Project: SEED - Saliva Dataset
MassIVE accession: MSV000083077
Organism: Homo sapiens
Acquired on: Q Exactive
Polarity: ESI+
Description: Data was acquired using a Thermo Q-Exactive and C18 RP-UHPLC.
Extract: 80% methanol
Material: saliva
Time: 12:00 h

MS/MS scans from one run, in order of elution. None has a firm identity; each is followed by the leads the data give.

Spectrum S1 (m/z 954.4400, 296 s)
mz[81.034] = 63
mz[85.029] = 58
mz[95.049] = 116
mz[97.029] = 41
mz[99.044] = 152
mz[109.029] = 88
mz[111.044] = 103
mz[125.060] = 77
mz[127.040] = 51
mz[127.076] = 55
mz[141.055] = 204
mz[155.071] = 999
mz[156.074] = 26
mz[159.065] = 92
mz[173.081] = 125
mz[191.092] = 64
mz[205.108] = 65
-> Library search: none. No confident formula. Low-mass fragments fit 173.081 C8H13O4+, 159.065 C7H11O4+, 155.071 C8H11O3+, 141.055 C7H9O3+, 127.076 C7H11O2+, 127.040 C6H7O3+, 125.060 C7H9O2+, 111.044 C6H7O2+, 109.029 C6H5O2+, 99.044 C5H7O2+, 95.049 C6H7O+, 85.029 C4H5O2+, 81.034 C5H5O+.

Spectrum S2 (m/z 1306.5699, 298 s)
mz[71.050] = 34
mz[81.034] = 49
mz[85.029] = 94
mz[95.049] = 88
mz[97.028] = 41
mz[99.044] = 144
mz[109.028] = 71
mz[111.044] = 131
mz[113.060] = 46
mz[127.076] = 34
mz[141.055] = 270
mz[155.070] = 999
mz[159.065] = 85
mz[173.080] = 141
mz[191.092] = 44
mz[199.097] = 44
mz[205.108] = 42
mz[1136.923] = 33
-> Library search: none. No confident formula. Low-mass fragments fit 159.065 C7H11O4+, 155.070 C8H11O3+, 141.055 C7H9O3+, 111.044 C6H7O2+, 109.028 C6H5O2+, 99.044 C5H7O2+, 95.049 C6H7O+, 85.029 C4H5O2+.

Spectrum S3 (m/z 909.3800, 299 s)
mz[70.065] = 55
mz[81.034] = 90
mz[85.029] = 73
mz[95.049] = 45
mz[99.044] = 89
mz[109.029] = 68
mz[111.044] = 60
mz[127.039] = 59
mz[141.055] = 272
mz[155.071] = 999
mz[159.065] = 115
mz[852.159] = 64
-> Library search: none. No confident formula. Low-mass fragments fit 159.065 C7H11O4+, 155.071 C8H11O3+, 141.055 C7H9O3+, 127.039 C6H7O3+, 111.044 C6H7O2+, 109.029 C6H5O2+, 99.044 C5H7O2+, 85.029 C4H5O2+, 81.034 C5H5O+, 70.065 C4H8N+.

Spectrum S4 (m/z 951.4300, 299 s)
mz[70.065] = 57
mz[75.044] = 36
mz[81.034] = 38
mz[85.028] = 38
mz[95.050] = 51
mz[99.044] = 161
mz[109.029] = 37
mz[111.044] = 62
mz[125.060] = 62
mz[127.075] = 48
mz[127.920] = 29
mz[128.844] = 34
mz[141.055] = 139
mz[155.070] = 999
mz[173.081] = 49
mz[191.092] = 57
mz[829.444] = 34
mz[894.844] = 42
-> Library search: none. No confident formula. Low-mass fragments fit 155.070 C8H11O3+, 141.055 C7H9O3+, 125.060 C7H9O2+, 111.044 C6H7O2+, 99.044 C5H7O2+, 95.050 C6H7O+, 70.065 C4H8N+.

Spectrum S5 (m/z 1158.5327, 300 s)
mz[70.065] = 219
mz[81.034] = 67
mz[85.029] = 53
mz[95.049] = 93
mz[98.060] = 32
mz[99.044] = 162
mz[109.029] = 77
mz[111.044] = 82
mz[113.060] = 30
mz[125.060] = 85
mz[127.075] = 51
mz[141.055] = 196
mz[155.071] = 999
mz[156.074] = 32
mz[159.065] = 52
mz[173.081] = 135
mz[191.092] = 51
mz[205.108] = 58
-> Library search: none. No confident formula. Low-mass fragments fit 155.071 C8H11O3+, 141.055 C7H9O3+, 127.075 C7H11O2+, 125.060 C7H9O2+, 111.044 C6H7O2+, 109.029 C6H5O2+, 99.044 C5H7O2+, 95.049 C6H7O+, 85.029 C4H5O2+, 81.034 C5H5O+, 70.065 C4H8N+. Commonly read as 70.065 (proline immonium), though other structures fit.

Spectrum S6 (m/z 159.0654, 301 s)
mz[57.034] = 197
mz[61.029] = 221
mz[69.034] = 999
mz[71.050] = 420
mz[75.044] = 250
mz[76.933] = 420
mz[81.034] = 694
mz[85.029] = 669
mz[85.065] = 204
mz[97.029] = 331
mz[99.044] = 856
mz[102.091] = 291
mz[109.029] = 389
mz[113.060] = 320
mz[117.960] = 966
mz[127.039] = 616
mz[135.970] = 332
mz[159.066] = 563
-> C7H11O4+; most likely C7H10O4 as [M+H]+. No structure assigned. Confidence 0.75.
Fragment ions: 57.034 C3H5O+; 61.029 C2H5O2+; 69.034 C4H5O+; 71.050 C4H7O+; 75.044 C3H7O2+; 81.034 C5H5O+; 85.029 C4H5O2+; 85.065 C5H9O+; 97.029 C5H5O2+; 99.044 C5H7O2+; 109.029 C6H5O2+; 113.060 C6H9O2+; 127.039 C6H7O3+; 159.066 precursor

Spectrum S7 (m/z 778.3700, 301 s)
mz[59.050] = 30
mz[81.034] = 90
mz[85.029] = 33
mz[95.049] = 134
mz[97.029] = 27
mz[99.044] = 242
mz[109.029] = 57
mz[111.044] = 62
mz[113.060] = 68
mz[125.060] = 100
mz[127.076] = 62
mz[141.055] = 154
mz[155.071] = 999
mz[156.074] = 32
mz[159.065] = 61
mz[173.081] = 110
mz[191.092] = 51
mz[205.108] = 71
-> Ion formula probably C32H60NO20+. Confidence 0.66.
Fragment ions: 81.034 C5H5O+; 95.049 C6H7O+; 99.044 C5H7O2+; 109.029 C6H5O2+; 111.044 C6H7O2+; 113.060 C6H9O2+; 125.060 C7H9O2+; 127.076 C7H11O2+; 141.055 C7H9O3+; 155.071 C8H11O3+; 159.065 C7H11O4+; 173.081 C8H13O4+; 191.092 C8H15O5+; 205.108 C9H17O5+

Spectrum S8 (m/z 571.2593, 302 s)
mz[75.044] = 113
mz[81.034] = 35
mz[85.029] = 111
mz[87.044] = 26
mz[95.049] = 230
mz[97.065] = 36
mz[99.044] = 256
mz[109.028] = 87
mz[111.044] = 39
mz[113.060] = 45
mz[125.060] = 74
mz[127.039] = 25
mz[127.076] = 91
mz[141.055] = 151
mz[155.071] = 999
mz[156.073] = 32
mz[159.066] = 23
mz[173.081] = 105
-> Ion formula probably C24H43O15+. Confidence 0.82.
Fragment ions: 75.044 C3H7O2+; 85.029 C4H5O2+; 95.049 C6H7O+; 99.044 C5H7O2+; 109.028 C6H5O2+; 113.060 C6H9O2+; 125.060 C7H9O2+; 127.076 C7H11O2+; 141.055 C7H9O3+; 155.071 C8H11O3+; 173.081 C8H13O4+

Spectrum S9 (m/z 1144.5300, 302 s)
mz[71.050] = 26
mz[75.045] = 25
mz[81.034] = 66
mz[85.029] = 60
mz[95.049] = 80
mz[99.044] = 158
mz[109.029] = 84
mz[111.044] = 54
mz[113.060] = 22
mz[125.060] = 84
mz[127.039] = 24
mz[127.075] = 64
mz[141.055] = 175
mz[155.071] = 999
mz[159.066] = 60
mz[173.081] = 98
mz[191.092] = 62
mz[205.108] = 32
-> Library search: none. No confident formula. Low-mass fragments fit 159.066 C7H11O4+, 155.071 C8H11O3+, 141.055 C7H9O3+, 127.075 C7H11O2+, 125.060 C7H9O2+, 111.044 C6H7O2+, 109.029 C6H5O2+, 99.044 C5H7O2+, 95.049 C6H7O+, 85.029 C4H5O2+, 81.034 C5H5O+.

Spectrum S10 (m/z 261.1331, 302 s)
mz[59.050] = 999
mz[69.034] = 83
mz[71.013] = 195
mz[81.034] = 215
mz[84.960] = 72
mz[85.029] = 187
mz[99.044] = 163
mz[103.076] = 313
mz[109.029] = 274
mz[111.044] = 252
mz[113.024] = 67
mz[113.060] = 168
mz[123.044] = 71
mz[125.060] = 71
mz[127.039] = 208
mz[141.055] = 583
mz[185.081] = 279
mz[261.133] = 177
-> Ion formula probably C12H21O6+. Confidence 0.72.
Fragment ions: 59.050 C3H7O+; 69.034 C4H5O+; 71.013 C3H3O2+; 81.034 C5H5O+; 85.029 C4H5O2+; 99.044 C5H7O2+; 103.076 C5H11O2+; 109.029 C6H5O2+; 111.044 C6H7O2+; 113.024 C5H5O3+; 113.060 C6H9O2+; 123.044 C7H7O2+; 125.060 C7H9O2+; 127.039 C6H7O3+; 141.055 C7H9O3+; 185.081 C9H13O4+; 261.133 precursor

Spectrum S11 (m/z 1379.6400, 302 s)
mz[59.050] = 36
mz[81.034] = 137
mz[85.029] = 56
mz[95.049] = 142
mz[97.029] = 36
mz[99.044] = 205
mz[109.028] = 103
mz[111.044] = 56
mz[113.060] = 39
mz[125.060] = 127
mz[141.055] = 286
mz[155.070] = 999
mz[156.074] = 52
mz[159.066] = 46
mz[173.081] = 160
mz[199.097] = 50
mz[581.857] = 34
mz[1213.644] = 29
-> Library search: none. No confident formula. Low-mass fragments fit 173.081 C8H13O4+, 155.070 C8H11O3+, 141.055 C7H9O3+, 125.060 C7H9O2+, 111.044 C6H7O2+, 109.028 C6H5O2+, 99.044 C5H7O2+, 95.049 C6H7O+, 85.029 C4H5O2+, 81.034 C5H5O+.

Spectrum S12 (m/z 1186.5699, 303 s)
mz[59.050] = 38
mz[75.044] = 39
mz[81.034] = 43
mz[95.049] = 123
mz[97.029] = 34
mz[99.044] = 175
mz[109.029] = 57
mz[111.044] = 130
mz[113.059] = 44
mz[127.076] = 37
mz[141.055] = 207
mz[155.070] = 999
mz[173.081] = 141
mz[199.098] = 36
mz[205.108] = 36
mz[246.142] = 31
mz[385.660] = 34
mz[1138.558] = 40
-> C50H92NO30+; most likely C25H44O15 as [2M+NH4]+. No structure assigned. Another ion of the same compound would help confirm this. Confidence 0.82.
Fragment ions: 81.034 C5H5O+; 95.049 C6H7O+; 99.044 C5H7O2+; 109.029 C6H5O2+; 111.044 C6H7O2+; 113.059 C6H9O2+; 141.055 C7H9O3+; 155.070 C8H11O3+; 173.081 C8H13O4+

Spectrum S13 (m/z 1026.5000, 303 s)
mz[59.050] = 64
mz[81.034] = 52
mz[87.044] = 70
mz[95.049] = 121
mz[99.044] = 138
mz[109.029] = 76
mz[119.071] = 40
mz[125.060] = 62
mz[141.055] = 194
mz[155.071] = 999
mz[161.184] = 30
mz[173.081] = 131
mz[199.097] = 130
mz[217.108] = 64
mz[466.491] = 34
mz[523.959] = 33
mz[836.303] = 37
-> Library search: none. No confident formula. Low-mass fragments fit 173.081 C8H13O4+, 155.071 C8H11O3+, 141.055 C7H9O3+, 125.060 C7H9O2+, 109.029 C6H5O2+, 99.044 C5H7O2+, 95.049 C6H7O+, 87.044 C4H7O2+, 81.034 C5H5O+, 59.050 C3H7O+.

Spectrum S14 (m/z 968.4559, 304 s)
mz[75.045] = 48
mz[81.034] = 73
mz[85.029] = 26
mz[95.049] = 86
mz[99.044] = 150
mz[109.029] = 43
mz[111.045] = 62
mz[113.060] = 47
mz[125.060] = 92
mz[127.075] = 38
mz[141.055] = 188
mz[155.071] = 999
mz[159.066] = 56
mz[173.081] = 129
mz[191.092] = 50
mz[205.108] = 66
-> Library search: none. No confident formula. Low-mass fragments fit 173.081 C8H13O4+, 159.066 C7H11O4+, 155.071 C8H11O3+, 141.055 C7H9O3+, 125.060 C7H9O2+, 111.045 C6H7O2+, 99.044 C5H7O2+, 95.049 C6H7O+, 81.034 C5H5O+.

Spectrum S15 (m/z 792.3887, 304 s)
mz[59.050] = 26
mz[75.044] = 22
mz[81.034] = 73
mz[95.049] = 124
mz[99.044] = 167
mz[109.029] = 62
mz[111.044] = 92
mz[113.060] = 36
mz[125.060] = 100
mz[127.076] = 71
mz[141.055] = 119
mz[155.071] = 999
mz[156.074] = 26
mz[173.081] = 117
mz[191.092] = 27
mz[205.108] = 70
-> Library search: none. No confident formula. Low-mass fragments fit 155.071 C8H11O3+, 141.055 C7H9O3+, 127.076 C7H11O2+, 125.060 C7H9O2+, 111.044 C6H7O2+, 109.029 C6H5O2+, 99.044 C5H7O2+, 95.049 C6H7O+, 81.034 C5H5O+.
